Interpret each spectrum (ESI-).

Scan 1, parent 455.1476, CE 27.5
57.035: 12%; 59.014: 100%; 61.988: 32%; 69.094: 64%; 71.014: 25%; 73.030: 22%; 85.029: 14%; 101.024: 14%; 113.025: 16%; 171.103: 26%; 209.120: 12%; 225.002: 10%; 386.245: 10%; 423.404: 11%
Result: Best ion formula, uncertain: C22H28ClO8-. (p = 0.81).
Peak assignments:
57.035 = C3H5O-
59.014 = C2H3O2-
71.014 = C3H3O2-
73.030 = C3H5O2-
85.029 = C4H5O2-
101.024 = C4H5O3-
113.025 = C5H5O3-
171.103 = C9H15O3-

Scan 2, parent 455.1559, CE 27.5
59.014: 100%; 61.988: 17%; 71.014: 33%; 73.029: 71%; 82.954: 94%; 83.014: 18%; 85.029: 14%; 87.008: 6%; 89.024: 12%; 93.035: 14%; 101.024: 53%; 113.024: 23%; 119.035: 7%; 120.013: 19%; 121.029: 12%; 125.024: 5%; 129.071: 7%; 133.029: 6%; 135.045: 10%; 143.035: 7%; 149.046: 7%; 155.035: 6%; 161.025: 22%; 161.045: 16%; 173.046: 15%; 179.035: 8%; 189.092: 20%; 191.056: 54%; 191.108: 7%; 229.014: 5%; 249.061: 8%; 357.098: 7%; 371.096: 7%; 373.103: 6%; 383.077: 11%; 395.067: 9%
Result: Best ion formula, uncertain: C21H27O11-. (p = 0.89).
Peak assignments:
59.014 = C2H3O2-
71.014 = C3H3O2-
73.029 = C3H5O2-
83.014 = C4H3O2-
85.029 = C4H5O2-
87.008 = C3H3O3-
89.024 = C3H5O3-
93.035 = C6H5O-
101.024 = C4H5O3-
113.024 = C5H5O3-
119.035 = C4H7O4-
121.029 = C7H5O2-
125.024 = C6H5O3-
129.071 = C10H9-
133.029 = C8H5O2-
135.045 = C8H7O2-
143.035 = C6H7O4-
149.046 = C5H9O5-
155.035 = C7H7O4-
161.025 = C9H5O3-
161.045 = C6H9O5-
173.046 = C7H9O5-
179.035 = C9H7O4-
189.092 = C12H13O2-
191.056 = C7H11O6-
191.108 = C12H15O2-
249.061 = C9H13O8-
357.098 = C19H17O7- (loss of C2H10O4)

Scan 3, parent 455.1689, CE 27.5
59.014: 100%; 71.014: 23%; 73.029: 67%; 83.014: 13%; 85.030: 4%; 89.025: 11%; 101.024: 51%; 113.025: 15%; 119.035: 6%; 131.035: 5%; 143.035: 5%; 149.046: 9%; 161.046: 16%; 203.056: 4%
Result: By mass alone: 161.046 C6H9O5-, 149.046 C5H9O5-, 113.025 C5H5O3-, 101.024 C4H5O3-, 89.025 C3H5O3-, 83.014 C4H3O2-, 73.029 C3H5O2-, 71.014 C3H3O2-, 59.014 C2H3O2-. Possible markers: 161.046 (hexose fragment). Ranked ion formulas (unconfirmed): C18H32O11P- 0.48. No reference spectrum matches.

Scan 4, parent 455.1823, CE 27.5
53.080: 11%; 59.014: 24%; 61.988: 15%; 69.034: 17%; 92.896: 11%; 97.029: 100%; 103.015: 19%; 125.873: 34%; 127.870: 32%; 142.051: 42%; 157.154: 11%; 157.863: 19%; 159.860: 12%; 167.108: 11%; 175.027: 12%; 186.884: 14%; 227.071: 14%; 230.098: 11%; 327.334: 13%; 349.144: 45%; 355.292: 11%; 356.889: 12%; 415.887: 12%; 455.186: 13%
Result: Best ion formula, uncertain: C24H27N2O7-. (p = 0.73).
Peak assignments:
59.014 = C2H3O2-
69.034 = C4H5O-
97.029 = C5H5O2-
103.015 = C2H3N2O3-
142.051 = C6H8NO3-
167.108 = C10H15O2-
175.027 = C9H5NO3-•
227.071 = C14H11O3-
230.098 = C17H12N-
349.144 = C22H21O4- (loss of C2H6N2O3)
455.186 = C24H27N2O7- (precursor)

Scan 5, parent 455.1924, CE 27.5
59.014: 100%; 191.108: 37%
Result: C22H31O10-; most likely C21H30O8 as [M+HCOO]-. No structure assigned. (p = 0.74).
Peak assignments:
59.014 = C2H3O2-
191.108 = C12H15O2-

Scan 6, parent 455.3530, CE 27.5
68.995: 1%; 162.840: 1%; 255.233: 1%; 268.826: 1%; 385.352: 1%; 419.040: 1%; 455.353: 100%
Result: Composition C30H47O3-; not identified further.

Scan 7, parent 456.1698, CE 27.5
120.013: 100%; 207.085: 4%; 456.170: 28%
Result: Best ion formula, uncertain: C21H30NO8S-. (p = 0.52).
Peak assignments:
120.013 = C3H6NO2S-
456.170 = C21H30NO8S- (precursor)

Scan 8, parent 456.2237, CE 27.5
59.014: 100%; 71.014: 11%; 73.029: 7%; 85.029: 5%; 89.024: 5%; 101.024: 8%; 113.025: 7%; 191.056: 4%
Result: Best ion formula, uncertain: C22H34NO9-. (p = 0.76).
Peak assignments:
59.014 = C2H3O2-
71.014 = C3H3O2-
73.029 = C3H5O2-
85.029 = C4H5O2-
89.024 = C3H5O3-
101.024 = C4H5O3-
113.025 = C5H5O3-
191.056 = C7H11O6-

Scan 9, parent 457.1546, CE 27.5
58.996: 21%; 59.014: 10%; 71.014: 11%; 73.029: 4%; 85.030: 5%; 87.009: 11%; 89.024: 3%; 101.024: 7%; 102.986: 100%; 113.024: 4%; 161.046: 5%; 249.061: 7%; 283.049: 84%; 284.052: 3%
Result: By mass alone: 161.046 C6H9O5-, 101.024 C4H5O3-, 87.009 C3H3O3-, 71.014 C3H3O2-, 59.014 C2H3O2-. Ranked ion formulas (unconfirmed): C22H25N4O5S- 0.45; C21H29O9S- 0.16. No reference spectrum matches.

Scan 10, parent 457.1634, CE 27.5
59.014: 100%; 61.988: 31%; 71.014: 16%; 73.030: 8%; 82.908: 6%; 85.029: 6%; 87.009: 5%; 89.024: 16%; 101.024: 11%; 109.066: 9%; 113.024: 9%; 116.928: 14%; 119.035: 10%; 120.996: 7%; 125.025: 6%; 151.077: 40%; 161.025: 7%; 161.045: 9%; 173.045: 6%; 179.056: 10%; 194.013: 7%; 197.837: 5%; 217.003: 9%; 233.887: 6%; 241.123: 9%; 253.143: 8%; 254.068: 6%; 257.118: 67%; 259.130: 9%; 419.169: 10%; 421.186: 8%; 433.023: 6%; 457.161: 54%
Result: Best ion formula, uncertain: C22H30ClO8-. (p = 0.81).
Peak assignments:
59.014 = C2H3O2-
71.014 = C3H3O2-
73.030 = C3H5O2-
85.029 = C4H5O2-
87.009 = C3H3O3-
89.024 = C3H5O3-
101.024 = C4H5O3-
109.066 = C7H9O-
113.024 = C5H5O3-
119.035 = C4H7O4-
125.025 = C6H5O3-
151.077 = C9H11O2-
161.025 = C9H5O3-
161.045 = C6H9O5-
173.045 = C7H9O5-
179.056 = C6H11O6-
241.123 = C16H17O2-
257.118 = C16H17O3-
421.186 = C22H29O8- (loss of HCl)
457.161 = C22H30ClO8- (precursor)

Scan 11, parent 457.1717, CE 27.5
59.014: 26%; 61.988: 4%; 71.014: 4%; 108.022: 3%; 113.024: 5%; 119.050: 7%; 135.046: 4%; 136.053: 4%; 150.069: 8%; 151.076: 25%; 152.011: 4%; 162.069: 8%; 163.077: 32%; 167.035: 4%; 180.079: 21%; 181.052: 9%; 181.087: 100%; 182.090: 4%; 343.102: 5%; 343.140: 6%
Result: C21H29O11-; most likely C21H30O11 as [M-H]-. No structure assigned. (p = 0.90).
Peak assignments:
59.014 = C2H3O2-
71.014 = C3H3O2-
113.024 = C5H5O3-
119.050 = C8H7O-
151.076 = C9H11O2-
163.077 = C10H11O2-
180.079 = C10H12O3-•
181.087 = C10H13O3-
343.140 = C16H23O8- (loss of C5H6O3)

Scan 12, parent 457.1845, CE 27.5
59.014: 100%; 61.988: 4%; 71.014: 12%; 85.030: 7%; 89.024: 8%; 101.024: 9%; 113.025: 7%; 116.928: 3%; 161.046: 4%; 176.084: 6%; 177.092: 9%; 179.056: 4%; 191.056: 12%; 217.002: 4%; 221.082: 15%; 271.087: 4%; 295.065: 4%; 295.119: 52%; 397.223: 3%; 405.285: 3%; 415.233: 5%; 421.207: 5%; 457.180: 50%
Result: By mass alone: 113.025 C5H5O3-, 101.024 C4H5O3-, 89.024 C3H5O3-, 85.030 C4H5O2-, 71.014 C3H3O2-, 59.014 C2H3O2-. No confident formula. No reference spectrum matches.

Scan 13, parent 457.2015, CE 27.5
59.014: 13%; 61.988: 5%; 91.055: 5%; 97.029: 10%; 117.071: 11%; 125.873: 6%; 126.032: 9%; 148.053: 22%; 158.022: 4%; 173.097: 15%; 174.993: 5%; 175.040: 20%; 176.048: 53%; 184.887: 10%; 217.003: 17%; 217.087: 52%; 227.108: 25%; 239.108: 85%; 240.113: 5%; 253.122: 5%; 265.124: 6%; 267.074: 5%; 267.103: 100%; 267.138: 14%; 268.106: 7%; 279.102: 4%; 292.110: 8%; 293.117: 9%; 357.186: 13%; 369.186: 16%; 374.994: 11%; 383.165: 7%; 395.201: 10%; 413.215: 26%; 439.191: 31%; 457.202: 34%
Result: Best ion formula, uncertain: C29H29O5-. (p = 0.58).
Peak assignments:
59.014 = C2H3O2-
91.055 = C7H7-
97.029 = C5H5O2-
117.071 = C9H9-
148.053 = C9H8O2-•
173.097 = C12H13O-
175.040 = C10H7O3-
176.048 = C10H8O3-•
217.087 = C13H13O3-
227.108 = C15H15O2-
239.108 = C16H15O2-
265.124 = C18H17O2- (loss of C11H12O3)
267.103 = C17H15O3- (loss of C12H14O2)
267.138 = C18H19O2- (loss of C11H10O3)
279.102 = C18H15O3- (loss of C11H14O2)
293.117 = C19H17O3- (loss of C10H12O2)
357.186 = C25H25O2- (loss of C4H4O3)
369.186 = C26H25O2- (loss of C3H4O3)
383.165 = C26H23O3- (loss of C3H6O2)
395.201 = C28H27O2- (loss of CH2O3)
439.191 = C29H27O4- (loss of H2O)
457.202 = C29H29O5- (precursor)

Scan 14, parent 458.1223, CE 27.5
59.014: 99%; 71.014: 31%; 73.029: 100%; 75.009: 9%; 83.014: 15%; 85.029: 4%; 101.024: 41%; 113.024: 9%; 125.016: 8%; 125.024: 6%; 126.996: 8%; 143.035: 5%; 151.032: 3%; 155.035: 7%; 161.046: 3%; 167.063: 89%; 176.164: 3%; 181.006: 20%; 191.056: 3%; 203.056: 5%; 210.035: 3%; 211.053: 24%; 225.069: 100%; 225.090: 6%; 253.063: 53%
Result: Reads as metal adduct ion. (p = 0.51).

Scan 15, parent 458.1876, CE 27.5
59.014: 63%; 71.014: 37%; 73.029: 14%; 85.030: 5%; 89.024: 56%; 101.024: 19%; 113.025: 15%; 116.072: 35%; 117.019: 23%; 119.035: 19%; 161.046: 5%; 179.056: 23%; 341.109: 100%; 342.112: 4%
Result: Likely magnesium adduct ion: MgC17H30N4O9-. (p = 0.52).

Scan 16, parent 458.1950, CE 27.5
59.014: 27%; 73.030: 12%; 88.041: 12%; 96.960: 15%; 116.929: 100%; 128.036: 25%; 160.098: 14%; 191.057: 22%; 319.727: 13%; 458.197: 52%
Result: By mass alone: 160.098 C7H14NO3-, 128.036 C5H6NO3-, 88.041 C3H6NO2-, 73.030 C3H5O2-, 59.014 C2H3O2-. No confident formula. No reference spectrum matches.

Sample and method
Study organism: Stemona japonica
MS platform: Q Exactive
Project: Reference metabolome of Stemona japonica, several tissues, redundant spectra removed
